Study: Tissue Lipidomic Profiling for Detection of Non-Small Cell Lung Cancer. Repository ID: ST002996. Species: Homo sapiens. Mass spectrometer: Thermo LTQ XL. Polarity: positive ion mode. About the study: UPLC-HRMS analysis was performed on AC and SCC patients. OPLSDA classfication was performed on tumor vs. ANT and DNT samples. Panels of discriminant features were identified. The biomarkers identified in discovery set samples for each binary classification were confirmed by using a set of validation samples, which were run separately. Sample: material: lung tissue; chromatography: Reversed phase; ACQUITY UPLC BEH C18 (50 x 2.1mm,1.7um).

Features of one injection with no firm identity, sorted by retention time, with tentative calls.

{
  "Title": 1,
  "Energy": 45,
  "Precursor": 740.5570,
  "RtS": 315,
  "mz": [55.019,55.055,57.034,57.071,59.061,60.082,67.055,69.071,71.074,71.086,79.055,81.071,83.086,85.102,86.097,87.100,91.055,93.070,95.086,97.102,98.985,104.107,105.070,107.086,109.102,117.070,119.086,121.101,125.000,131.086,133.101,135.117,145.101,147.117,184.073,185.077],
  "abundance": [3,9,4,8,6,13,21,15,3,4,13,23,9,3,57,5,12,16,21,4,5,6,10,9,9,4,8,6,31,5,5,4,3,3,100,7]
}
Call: C42H79NO7P+; most likely C42H78NO7P as [M+H]+. No structure assigned. Class: Glycerophospholipids. Estimated probability 0.87. The spectrum may be mixed.
Annotated peaks: 184.073 C5H15NO4P+; 133.101 C10H13+; 131.086 C10H11+; 125.000 C2H6O4P+; 121.101 C9H13+; 119.086 C9H11+; 117.070 C9H9+; 109.102 C8H13+; 107.086 C8H11+; 105.070 C8H9+; 104.107 C5H14NO+; 98.985 H4O4P+; 95.086 C7H11+; 93.070 C7H9+; 91.055 C7H7+; 86.097 C5H12N+; 83.086 C6H11+; 81.071 C6H9+; 79.055 C6H7+; 71.086 C5H11+; 69.071 C5H9+; 67.055 C5H7+

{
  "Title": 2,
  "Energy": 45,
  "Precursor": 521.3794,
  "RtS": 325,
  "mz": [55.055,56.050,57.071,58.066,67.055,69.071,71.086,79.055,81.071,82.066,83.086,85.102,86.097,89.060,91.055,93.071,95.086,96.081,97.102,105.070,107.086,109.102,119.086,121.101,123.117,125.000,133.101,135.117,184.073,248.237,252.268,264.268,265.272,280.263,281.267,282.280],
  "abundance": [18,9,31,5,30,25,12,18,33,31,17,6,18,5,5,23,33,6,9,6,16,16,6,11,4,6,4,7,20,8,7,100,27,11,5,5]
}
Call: Small ions: 135.117 C10H15+, 121.101 C9H13+, 119.086 C9H11+, 109.102 C8H13+, 107.086 C8H11+, 105.070 C8H9+, 97.102 C7H13+, 96.081 C6H10N+, 95.086 C7H11+, 93.071 C7H9+, 91.055 C7H7+.

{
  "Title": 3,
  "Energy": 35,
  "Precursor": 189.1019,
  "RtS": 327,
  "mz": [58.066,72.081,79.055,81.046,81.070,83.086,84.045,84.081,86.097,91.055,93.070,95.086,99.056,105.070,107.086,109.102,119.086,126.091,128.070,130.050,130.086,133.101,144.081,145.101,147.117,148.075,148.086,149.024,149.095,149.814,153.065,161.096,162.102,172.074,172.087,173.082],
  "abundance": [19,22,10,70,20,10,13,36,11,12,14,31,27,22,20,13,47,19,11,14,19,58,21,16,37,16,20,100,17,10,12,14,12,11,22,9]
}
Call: Ion formula probably C11H13N2O+. The call may need more than this one scan. Estimated probability 0.77.
Annotated peaks: 148.075 C9H10NO+ (C2H3N lost); 144.081 C10H10N+ (CH3NO lost); 133.101 C10H13+ (CN2O lost); 119.086 C9H11+ (C2H2N2O lost); 107.086 C8H11+ (C3H2N2O lost); 105.070 C8H9+ (C3H4N2O lost); 99.056 C4H7N2O+ (C7H6 lost); 95.086 C7H11+ (C4H2N2O lost); 93.070 C7H9+ (C4H4N2O lost); 91.055 C7H7+ (C4H6N2O lost); 84.081 C5H10N+; 84.045 C4H6NO+; 81.070 C6H9+; 81.046 C4H5N2+; 58.066 C3H8N+

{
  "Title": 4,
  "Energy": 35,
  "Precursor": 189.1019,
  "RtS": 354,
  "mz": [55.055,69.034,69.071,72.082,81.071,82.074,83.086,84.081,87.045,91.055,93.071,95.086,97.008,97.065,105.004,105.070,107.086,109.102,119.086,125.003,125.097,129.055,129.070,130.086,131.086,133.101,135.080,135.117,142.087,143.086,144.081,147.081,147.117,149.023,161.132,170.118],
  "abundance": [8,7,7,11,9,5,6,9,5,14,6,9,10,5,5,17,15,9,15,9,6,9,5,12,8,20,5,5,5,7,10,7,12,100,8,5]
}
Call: Mass differences fit CH3NO to 144.081. Small ions: 144.081 C10H10N+, 143.086 C11H11+, 133.101 C10H13+, 131.086 C10H11+, 129.070 C10H9+, 129.055 C6H9O3+, 125.097 C8H13O+, 119.086 C9H11+, 109.102 C8H13+, 107.086 C8H11+, 105.070 C8H9+, 91.055 C7H7+, 84.081 C5H10N+, 83.086 C6H11+, 81.071 C6H9+, 69.034 C4H5O+.

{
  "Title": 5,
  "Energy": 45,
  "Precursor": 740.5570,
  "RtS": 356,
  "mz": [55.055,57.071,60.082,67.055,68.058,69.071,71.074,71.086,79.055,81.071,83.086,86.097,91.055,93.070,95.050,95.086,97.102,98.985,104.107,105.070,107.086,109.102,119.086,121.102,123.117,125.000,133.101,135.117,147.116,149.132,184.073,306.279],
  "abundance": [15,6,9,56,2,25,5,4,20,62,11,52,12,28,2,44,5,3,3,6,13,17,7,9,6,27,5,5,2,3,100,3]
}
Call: Small ions: 135.117 C10H15+, 133.101 C10H13+, 123.117 C9H15+, 121.102 C9H13+, 119.086 C9H11+, 109.102 C8H13+, 107.086 C8H11+, 105.070 C8H9+, 97.102 C7H13+, 95.086 C7H11+, 93.070 C7H9+. The spectrum may be mixed.

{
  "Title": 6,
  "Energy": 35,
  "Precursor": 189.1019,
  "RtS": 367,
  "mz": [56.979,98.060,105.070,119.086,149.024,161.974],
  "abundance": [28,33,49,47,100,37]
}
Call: Ion formula probably C11H13N2O+.

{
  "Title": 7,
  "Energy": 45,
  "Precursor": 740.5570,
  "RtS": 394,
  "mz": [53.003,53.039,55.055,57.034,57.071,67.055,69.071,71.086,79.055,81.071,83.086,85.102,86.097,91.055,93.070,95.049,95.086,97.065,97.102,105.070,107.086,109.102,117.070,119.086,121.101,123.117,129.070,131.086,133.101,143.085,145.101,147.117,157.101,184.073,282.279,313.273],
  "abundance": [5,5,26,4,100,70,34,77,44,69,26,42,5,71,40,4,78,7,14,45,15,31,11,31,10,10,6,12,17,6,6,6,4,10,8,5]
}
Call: Small ions: 147.117 C11H15+, 145.101 C11H13+, 143.085 C11H11+, 133.101 C10H13+, 131.086 C10H11+, 129.070 C10H9+, 123.117 C9H15+, 121.101 C9H13+, 119.086 C9H11+, 117.070 C9H9+, 109.102 C8H13+, 107.086 C8H11+, 105.070 C8H9+, 97.102 C7H13+, 97.065 C6H9O+, 95.086 C7H11+, 93.070 C7H9+, 91.055 C7H7+. Commonly read as 91.055 (benzyl or tropylium), though other structures fit.

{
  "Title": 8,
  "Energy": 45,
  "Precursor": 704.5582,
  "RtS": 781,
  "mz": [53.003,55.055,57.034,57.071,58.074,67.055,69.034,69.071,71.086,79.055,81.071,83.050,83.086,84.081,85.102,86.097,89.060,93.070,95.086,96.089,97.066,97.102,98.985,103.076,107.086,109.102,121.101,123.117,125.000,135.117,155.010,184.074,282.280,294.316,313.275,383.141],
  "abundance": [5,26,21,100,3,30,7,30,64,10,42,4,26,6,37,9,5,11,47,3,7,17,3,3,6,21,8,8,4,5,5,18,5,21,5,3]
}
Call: The ion is C39H79NO7P+. Estimated probability 0.91.
Annotated peaks: 313.275 C19H37O3+; 294.316 C20H40N+; 282.280 C18H36NO+; 184.074 C5H15NO4P+; 155.010 C3H8O5P+; 135.117 C10H15+; 125.000 C2H6O4P+; 123.117 C9H15+; 121.101 C9H13+; 109.102 C8H13+; 107.086 C8H11+; 97.102 C7H13+; 97.066 C6H9O+; 95.086 C7H11+; 93.070 C7H9+; 86.097 C5H12N+; 85.102 C6H13+; 84.081 C5H10N+; 83.086 C6H11+; 81.071 C6H9+; 79.055 C6H7+; 71.086 C5H11+; 69.071 C5H9+; 69.034 C4H5O+; 67.055 C5H7+; 53.003 C3HO+

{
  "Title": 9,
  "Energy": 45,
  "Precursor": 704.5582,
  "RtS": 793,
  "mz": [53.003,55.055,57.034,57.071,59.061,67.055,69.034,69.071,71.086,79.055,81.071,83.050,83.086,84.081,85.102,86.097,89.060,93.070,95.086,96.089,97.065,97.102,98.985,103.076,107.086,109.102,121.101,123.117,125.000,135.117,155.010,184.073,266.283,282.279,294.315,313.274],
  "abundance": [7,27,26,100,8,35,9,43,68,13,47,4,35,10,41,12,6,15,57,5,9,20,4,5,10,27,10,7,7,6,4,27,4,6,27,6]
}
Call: The ion is C39H79NO7P+. Class: Glycerophospholipids. Estimated probability 0.96.
Annotated peaks: 313.274 C19H37O3+; 294.315 C20H40N+; 282.279 C18H36NO+; 266.283 C18H36N+; 184.073 C5H15NO4P+; 135.117 C10H15+; 125.000 C2H6O4P+; 123.117 C9H15+; 121.101 C9H13+; 109.102 C8H13+; 107.086 C8H11+; 103.076 C5H11O2+; 97.102 C7H13+; 97.065 C6H9O+; 95.086 C7H11+; 93.070 C7H9+; 86.097 C5H12N+; 85.102 C6H13+; 84.081 C5H10N+; 83.086 C6H11+; 81.071 C6H9+; 79.055 C6H7+; 71.086 C5H11+; 69.071 C5H9+; 69.034 C4H5O+; 67.055 C5H7+; 53.003 C3HO+

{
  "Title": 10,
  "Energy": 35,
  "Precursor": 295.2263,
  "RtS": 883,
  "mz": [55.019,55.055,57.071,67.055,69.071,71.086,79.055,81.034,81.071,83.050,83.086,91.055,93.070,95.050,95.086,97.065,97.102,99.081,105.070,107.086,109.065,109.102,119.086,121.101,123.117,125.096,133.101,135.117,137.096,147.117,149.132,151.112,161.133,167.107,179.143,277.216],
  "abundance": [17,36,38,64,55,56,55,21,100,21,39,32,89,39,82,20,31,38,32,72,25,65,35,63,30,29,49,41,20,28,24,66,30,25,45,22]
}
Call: C18H31O3+; most likely C18H30O3 as [M+H]+. No structure assigned. Estimated probability 0.81.
Annotated peaks: 277.216 C18H29O2+ (H2O lost); 179.143 C12H19O+; 167.107 C10H15O2+; 161.133 C12H17+; 151.112 C10H15O+; 149.132 C11H17+; 147.117 C11H15+; 137.096 C9H13O+; 135.117 C10H15+; 133.101 C10H13+; 125.096 C8H13O+; 123.117 C9H15+; 121.101 C9H13+; 119.086 C9H11+; 109.102 C8H13+; 109.065 C7H9O+; 107.086 C8H11+; 105.070 C8H9+; 99.081 C6H11O+; 97.102 C7H13+; 97.065 C6H9O+; 95.086 C7H11+; 95.050 C6H7O+; 93.070 C7H9+; 91.055 C7H7+; 83.086 C6H11+; 83.050 C5H7O+; 81.071 C6H9+; 81.034 C5H5O+; 79.055 C6H7+; 71.086 C5H11+; 69.071 C5H9+; 67.055 C5H7+; 55.055 C4H7+

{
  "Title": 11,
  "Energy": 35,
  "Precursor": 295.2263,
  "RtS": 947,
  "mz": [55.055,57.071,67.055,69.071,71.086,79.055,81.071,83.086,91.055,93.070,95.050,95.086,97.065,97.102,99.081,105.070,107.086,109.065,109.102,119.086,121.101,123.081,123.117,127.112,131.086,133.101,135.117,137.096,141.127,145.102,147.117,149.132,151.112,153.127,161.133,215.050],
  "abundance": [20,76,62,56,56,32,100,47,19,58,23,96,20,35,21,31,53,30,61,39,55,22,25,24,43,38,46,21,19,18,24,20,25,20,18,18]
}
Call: C18H31O3+; most likely C18H30O3 as [M+H]+. No structure assigned. Class: Fatty Acyls. Estimated probability 0.80.
Annotated peaks: 161.133 C12H17+; 153.127 C10H17O+; 151.112 C10H15O+; 149.132 C11H17+; 147.117 C11H15+; 145.102 C11H13+; 141.127 C9H17O+; 137.096 C9H13O+; 135.117 C10H15+; 133.101 C10H13+; 131.086 C10H11+; 127.112 C8H15O+; 123.117 C9H15+; 123.081 C8H11O+; 121.101 C9H13+; 119.086 C9H11+; 109.102 C8H13+; 109.065 C7H9O+; 107.086 C8H11+; 105.070 C8H9+; 99.081 C6H11O+; 97.102 C7H13+; 97.065 C6H9O+; 95.086 C7H11+; 95.050 C6H7O+; 93.070 C7H9+; 91.055 C7H7+; 83.086 C6H11+; 81.071 C6H9+; 79.055 C6H7+; 71.086 C5H11+; 69.071 C5H9+; 67.055 C5H7+
